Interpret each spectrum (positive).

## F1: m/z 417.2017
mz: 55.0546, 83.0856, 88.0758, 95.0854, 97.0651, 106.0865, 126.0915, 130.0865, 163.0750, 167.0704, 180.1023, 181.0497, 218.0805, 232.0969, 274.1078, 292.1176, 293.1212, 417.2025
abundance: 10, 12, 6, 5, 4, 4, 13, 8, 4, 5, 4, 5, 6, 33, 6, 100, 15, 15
ion: C4H7+, C6H11+, C4H10NO+, C7H11+, C6H9O+, C4H12NO2+, C7H12NO+, C6H12NO2+, C10H11O2+, C9H11O3+, C10H14NO2+, C9H9O4+, C12H12NO3+, C13H14NO3+, C15H16NO4+, C15H18NO5+, -, precursor
Identity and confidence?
Tentative composition C22H29N2O6+. Another ion of the same compound would help confirm this. Confidence 0.73. RT 3.6 min.

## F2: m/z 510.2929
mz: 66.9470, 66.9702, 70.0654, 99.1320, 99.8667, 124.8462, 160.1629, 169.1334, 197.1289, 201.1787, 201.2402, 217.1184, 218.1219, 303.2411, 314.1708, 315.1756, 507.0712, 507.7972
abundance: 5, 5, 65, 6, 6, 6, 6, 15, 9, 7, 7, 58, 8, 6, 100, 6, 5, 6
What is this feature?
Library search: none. No confident formula. Low-mass fragments fit 169.1334 C9H17N2O+, 70.0654 C4H8N+. RT 1.2 min.

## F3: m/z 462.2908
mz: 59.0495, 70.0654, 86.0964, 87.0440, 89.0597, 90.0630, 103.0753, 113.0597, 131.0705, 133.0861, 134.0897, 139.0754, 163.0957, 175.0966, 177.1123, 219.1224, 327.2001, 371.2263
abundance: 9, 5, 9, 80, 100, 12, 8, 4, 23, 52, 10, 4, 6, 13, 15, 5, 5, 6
ion: C3H7O+, -, -, C4H7O2+, C4H9O2+, -, C5H11O2+, C6H9O2+, C6H11O3+, C6H13O3+, -, -, C7H15O4+, C8H15O4+, C8H17O4+, C10H19O5+, -, -
What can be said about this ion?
Tentatively OCCOCCOCCOCCOCCOCCOCCOCCOCCOCO or a related isomer (C19H40O11, [M+NH4]+). Confidence 0.51. RT 2.6 min.

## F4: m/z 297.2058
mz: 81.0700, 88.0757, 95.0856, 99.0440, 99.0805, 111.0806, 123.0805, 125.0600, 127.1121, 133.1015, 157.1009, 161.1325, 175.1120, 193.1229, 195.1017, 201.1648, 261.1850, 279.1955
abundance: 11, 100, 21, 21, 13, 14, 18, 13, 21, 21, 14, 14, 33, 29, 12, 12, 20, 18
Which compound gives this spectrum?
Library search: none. No confident formula. Losses from the precursor: H2O to 279.1955, 2 H2O to 261.1850. Low-mass fragments fit 161.1325 C12H17+, 133.1015 C10H13+, 127.1121 C8H15O+, 125.0600 C7H9O2+, 123.0805 C8H11O+, 111.0806 C7H11O+, 99.0805 C6H11O+, 99.0440 C5H7O2+, 95.0856 C7H11+, 88.0757 C4H10NO+, 81.0700 C6H9+. RT 3.2 min.

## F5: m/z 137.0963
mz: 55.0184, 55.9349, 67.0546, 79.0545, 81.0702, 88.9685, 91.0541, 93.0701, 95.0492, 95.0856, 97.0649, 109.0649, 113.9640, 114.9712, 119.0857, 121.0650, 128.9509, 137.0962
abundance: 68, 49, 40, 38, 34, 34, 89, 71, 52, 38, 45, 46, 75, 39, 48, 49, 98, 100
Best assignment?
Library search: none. No confident formula. Losses from the precursor: H2O to 119.0857, C2H4 to 109.0649, C3H6 to 95.0492, C2H6O to 91.0541. Low-mass fragments fit 121.0650 C8H9O+, 119.0857 C9H11+, 109.0649 C7H9O+, 97.0649 C6H9O+, 95.0856 C7H11+, 95.0492 C6H7O+, 93.0701 C7H9+, 91.0541 C7H7+, 81.0702 C6H9+, 79.0545 C6H7+, 67.0546 C5H7+. RT 1.1 min.

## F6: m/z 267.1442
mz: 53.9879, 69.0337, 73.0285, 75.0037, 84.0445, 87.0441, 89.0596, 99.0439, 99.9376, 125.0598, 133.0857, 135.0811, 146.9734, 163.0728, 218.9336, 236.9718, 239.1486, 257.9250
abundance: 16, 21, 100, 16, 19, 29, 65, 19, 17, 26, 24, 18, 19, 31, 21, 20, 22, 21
ion: -, C4H5O+, C3H5O2+, -, -, C4H7O2+, C4H9O2+, C5H7O2+, -, C7H9O2+, C6H13O3+, C9H11O+, -, -, -, -, C10H23O6+ (CO lost), -
What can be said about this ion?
Tentative composition C11H23O7+. This scan alone may not settle the call. Confidence 0.61. RT 2.2 min.
Chance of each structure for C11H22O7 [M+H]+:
- 0.12 O=COCCOCCOCCOCCOCCO (in silico)
- 0.88 other

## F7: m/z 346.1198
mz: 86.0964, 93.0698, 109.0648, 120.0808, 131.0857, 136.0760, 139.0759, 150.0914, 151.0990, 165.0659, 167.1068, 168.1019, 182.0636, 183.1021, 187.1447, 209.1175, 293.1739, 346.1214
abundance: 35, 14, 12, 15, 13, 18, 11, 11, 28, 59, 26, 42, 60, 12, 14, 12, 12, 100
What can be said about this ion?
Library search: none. No confident formula. Low-mass fragments fit 168.1019 C9H14NO2+, 167.1068 C10H15O2+, 150.0914 C9H12NO+, 136.0760 C8H10NO+, 131.0857 C10H11+, 120.0808 C8H10N+, 109.0648 C7H9O+, 93.0698 C7H9+, 86.0964 C5H12N+. RT 2.7 min.

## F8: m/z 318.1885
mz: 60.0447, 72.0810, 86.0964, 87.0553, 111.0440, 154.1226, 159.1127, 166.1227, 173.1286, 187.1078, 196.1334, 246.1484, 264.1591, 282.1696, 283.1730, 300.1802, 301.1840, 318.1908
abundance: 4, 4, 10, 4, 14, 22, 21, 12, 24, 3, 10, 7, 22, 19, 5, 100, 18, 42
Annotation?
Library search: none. No confident formula. Low-mass fragments fit 173.1286 C8H17N2O2+, 166.1227 C10H16NO+, 159.1127 C7H15N2O2+, 154.1226 C9H16NO+, 111.0440 C6H7O2+, 86.0964 C5H12N+. RT 2.1 min.

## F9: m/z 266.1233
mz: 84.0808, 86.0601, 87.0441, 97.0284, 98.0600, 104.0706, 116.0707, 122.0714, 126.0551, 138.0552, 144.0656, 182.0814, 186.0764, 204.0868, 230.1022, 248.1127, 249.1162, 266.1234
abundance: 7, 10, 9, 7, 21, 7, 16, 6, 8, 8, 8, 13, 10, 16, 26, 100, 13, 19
ion: C5H10N+, C4H8NO+, C4H7O2+, C5H5O2+, C5H8NO+, C4H10NO2+, C5H10NO2+, -, C6H8NO2+, C7H8NO2+, C6H10NO3+, C9H12NO3+ (CH8O4 lost), C8H12NO4+ (C2H8O3 lost), C8H14NO5+ (C2H6O2 lost), C10H16NO5+ (2 H2O lost), C10H18NO6+ (H2O lost), -, precursor
Identity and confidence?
Tentatively 1-[(3-carboxypropyl)amino]-1-deoxy-fructofuranose, O=C(O)CCCNCC1(O)OC(CO)C(O)C1O or a related isomer (C10H19NO7, [M+H]+). Class: Carboxylic acids and derivatives. Confidence 0.51. RT 0.3 min.
Chance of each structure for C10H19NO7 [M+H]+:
- 0.37 1-[(3-carboxypropyl)amino]-1-deoxy-fructofuranose, O=C(O)CCCNCC1(O)OC(CO)C(O)C1O
- 0.03 O=C(O)CCCNCC1(O)OCC(O)C(O)C1O
- 0.60 other

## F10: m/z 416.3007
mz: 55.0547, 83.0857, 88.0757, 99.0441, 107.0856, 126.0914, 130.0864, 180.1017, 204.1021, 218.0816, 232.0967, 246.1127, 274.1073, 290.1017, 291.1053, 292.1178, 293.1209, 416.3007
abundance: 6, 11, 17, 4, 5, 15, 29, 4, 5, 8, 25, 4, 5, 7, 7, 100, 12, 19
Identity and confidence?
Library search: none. No confident formula. Low-mass fragments fit 130.0864 C6H12NO2+, 126.0914 C7H12NO+, 88.0757 C4H10NO+, 83.0857 C6H11+, 55.0547 C4H7+. RT 3.5 min.

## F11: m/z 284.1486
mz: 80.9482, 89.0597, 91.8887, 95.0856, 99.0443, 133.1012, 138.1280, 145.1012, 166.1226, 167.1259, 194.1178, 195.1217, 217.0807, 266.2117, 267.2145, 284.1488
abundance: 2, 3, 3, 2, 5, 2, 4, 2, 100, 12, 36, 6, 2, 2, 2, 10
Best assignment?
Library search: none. Ranked ion formulas (unconfirmed): C14H22NO5+ (68% of fragment height). Low-mass fragments fit 166.1226 C10H16NO+. RT 3.4 min.

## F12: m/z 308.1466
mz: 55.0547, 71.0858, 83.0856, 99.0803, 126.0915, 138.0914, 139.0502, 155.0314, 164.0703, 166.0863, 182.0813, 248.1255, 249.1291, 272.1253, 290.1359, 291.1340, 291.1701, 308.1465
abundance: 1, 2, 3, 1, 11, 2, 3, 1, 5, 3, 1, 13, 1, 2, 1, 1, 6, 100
ion: C4H7+, C5H11+, C6H11+, C6H11O+, C7H12NO+, C8H12NO+, -, C5H8NaO4+, C9H10NO2+, C9H12NO2+, C9H12NO3+, C12H19NNaO3+ (C2H4O2 lost), -, -, C14H21NNaO4+ (H2O lost), -, -, precursor
What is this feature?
Tentative composition C14H23NNaO5+. Confidence 0.68. RT 2.9 min.

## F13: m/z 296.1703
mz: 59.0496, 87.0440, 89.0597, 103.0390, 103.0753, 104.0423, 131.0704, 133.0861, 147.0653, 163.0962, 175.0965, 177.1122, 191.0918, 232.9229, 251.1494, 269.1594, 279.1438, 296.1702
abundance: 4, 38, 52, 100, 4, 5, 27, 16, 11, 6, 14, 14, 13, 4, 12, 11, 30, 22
ion: C3H7O+, C4H7O2+, C4H9O2+, C4H7O3+, -, -, C6H11O3+, C6H13O3+, C6H11O4+, C7H15O4+, C8H15O4+, C8H17O4+, C8H15O5+, -, C11H23O6+ (CH3NO lost), C11H25O7+ (HCN lost), C12H23O7+ (NH3 lost), precursor
Best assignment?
[M+NH4]+ of C12H22O7; best candidate, uncertain: 1,4,7,10,13,16-hexaoxacyclooctadecan-2-one, O=C1COCCOCCOCCOCCOCCO1. Confidence 0.65. RT 2.3 min.
Chance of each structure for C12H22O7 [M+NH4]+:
- 0.65 1,4,7,10,13,16-hexaoxacyclooctadecan-2-one, O=C1COCCOCCOCCOCCOCCO1
- 0.35 other

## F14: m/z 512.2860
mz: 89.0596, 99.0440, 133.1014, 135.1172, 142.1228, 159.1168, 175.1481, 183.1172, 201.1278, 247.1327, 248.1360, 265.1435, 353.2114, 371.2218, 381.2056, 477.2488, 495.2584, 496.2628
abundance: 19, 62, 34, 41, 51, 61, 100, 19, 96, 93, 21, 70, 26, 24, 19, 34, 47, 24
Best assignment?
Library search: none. Ranked ion formulas (unconfirmed): C26H42NO9+ (93% of fragment height). Assuming C26H42NO9+: main product ions: 495.2584 C26H39O9+, 477.2488 C26H37O8+, 381.2056 C24H29O4+, 371.2218 C23H31O4+, 353.2114 C23H29O3+, 265.1435 C15H21O4+, 247.1327 C15H19O3+, 201.1278 C14H17O+, 183.1172 C14H15+, 175.1481 C13H19+, 159.1168 C12H15+, 135.1172 C10H15+, 133.1014 C10H13+, 99.0440 C5H7O2+, 89.0596 C4H9O2+. Losses from the precursor: H2O + NH3 to 477.2488. RT 3.3 min.

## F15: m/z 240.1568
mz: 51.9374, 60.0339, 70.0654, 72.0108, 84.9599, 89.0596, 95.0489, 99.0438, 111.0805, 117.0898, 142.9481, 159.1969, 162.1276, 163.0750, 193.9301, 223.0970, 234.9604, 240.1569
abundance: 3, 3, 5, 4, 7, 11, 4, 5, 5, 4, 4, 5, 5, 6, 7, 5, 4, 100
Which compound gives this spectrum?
The ion is C11H23NNaO3+. Another ion of the same compound would help confirm this. RT 1.9 min.

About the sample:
Species: Homo sapiens
Mass spectrometer: Q Exactive
Preparation in this study: Stool extracts, untargeted LC-MS/MS on a Q Exactive, positive mode, 2 µL injection; samples run in two plates with blanks and QC mixes.
Method: positive mode, Q Exactive
Material: stool
Clinical group: schizophrenia
Data set: Schizophrenia and aging study
Tags: Metabolomics, Stool, LC/MS
